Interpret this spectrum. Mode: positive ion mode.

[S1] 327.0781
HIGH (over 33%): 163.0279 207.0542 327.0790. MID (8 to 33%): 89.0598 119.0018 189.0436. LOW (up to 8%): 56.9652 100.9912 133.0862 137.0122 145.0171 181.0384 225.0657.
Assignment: Reads as calcium adduct ion (CaC16H17NO4+). Retention 0.4 min.

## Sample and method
Mass spectrometer: Q Exactive
Study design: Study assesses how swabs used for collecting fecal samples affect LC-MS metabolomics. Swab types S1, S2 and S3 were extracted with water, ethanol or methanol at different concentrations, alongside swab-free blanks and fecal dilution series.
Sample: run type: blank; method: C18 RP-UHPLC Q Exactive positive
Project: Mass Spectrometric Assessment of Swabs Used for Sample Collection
